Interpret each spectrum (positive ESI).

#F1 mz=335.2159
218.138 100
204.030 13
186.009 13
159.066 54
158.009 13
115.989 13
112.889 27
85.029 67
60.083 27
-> By mass alone: 85.029 C4H5O2+. Candidate ion formulas, none certain: C15H31N2O6+ (58% of fragment height). Retention 4.5 min.

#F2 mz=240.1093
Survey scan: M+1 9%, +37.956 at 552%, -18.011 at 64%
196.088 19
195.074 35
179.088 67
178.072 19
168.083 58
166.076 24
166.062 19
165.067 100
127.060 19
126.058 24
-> Tentatively Dihydrobiopterin, CC(O)C(O)C1=Nc2c([nH]c(N)nc2=O)NC1 (C9H13N5O3, [M+H]+). Some main peaks are unassigned, so the spectrum may be mixed. Retention 4.5 min.

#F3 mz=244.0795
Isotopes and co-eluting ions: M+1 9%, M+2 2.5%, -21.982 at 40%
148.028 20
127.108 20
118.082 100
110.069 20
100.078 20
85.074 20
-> Best ion formula, uncertain: C8H15NNaO6+. Another ion of the same compound would help confirm this. Some main peaks are unassigned, so the spectrum may be mixed. Retention 4.5 min.

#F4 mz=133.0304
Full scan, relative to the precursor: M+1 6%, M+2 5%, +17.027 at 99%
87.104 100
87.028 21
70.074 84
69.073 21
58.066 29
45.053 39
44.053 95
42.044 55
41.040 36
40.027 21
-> Ion formula C5H9O2S+; adduct and structure open. A better scan would help confirm this. Some main peaks are unassigned, so the spectrum may be mixed. Retention 4.5 min.

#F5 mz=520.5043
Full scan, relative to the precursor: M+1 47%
520.506 20 precursor
282.291 40
282.270 20
279.070 20
264.267 100 C18H34N+
252.269 20 C17H34N+
252.261 40
112.892 20
89.057 20
-> Ion formula C34H66NO2+; adduct and structure open. A better scan would help confirm this. Estimated probability 0.97. Retention 4.6 min.

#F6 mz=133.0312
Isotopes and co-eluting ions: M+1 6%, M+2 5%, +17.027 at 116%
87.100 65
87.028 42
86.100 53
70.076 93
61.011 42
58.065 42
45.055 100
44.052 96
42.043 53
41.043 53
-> Ion formula C5H9O2S+; adduct and structure open. A better scan would help confirm this. Some main peaks are unassigned, so the spectrum may be mixed. Retention 4.5 min.

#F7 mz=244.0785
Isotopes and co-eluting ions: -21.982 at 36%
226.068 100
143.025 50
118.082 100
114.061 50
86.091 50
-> Ion formula C8H15NNaO6+; adduct and structure open. Another ion of the same compound would help confirm this. Some main peaks are unassigned, so the spectrum may be mixed. Retention 4.5 min.

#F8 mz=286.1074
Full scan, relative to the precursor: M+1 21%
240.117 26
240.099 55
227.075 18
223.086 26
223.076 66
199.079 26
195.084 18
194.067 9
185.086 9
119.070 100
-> Best ion formula, uncertain: C16H16NO4+. A better scan would help confirm this. Retention 4.5 min.

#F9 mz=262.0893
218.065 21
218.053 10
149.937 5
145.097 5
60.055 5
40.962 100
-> Best ion formula, uncertain: C9H13N5NaO3+. Another ion of the same compound would help confirm this. Some main peaks are unassigned, so the spectrum may be mixed. The spectrum may be mixed. Retention 4.5 min.

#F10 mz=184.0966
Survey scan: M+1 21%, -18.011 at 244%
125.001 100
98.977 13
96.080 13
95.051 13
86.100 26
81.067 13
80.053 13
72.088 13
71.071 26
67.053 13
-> Ion formula C9H14NO3+; adduct and structure open. Another ion of the same compound would help confirm this. Some main peaks are unassigned, so the spectrum may be mixed. Retention 4.5 min.

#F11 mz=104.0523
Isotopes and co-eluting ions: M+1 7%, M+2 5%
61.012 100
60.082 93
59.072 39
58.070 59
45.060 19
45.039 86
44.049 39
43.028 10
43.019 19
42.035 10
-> Ion formula C4H10NS+; adduct and structure open. A better scan would help confirm this. Some main peaks are unassigned, so the spectrum may be mixed. Retention 4.6 min.

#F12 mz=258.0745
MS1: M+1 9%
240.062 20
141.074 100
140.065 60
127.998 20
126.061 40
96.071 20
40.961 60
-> Best ion formula, uncertain: C9H17KNO5+. Another ion of the same compound would help confirm this. Some main peaks are unassigned, so the spectrum may be mixed. Retention 4.5 min.

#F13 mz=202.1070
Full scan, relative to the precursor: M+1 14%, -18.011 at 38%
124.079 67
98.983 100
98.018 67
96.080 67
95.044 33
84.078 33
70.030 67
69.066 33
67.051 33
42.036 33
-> Ion formula C9H16NO4+; adduct and structure open. A better scan would help confirm this. Some main peaks are unassigned, so the spectrum may be mixed. Retention 4.5 min.

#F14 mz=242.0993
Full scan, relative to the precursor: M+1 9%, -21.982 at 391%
242.098 100 precursor
224.091 50 C9H15NNaO4+
224.072 50
166.091 25
153.040 25
127.062 25
125.077 25
112.029 25
100.957 25
-> Ion formula C9H17NNaO5+; adduct and structure open. Another ion of the same compound would help confirm this. Estimated probability 0.98. Retention 4.5 min.

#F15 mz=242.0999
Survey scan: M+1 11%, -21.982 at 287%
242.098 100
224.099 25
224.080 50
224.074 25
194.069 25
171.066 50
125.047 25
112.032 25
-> Tentatively pantothenic acid, CC(C)(CO)C(O)C(=O)NCCC(=O)O (C9H17NO5, [M+Na]+). Retention 4.6 min.

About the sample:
Organism: Homo sapiens
Mass spectrometer: ABI Sciex 6600 TripleTOF
Study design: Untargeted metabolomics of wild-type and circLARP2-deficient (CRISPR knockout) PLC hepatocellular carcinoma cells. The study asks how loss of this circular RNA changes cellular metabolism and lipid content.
Genotype: circLARP2 knockout
Material: Cultured cells
Strain: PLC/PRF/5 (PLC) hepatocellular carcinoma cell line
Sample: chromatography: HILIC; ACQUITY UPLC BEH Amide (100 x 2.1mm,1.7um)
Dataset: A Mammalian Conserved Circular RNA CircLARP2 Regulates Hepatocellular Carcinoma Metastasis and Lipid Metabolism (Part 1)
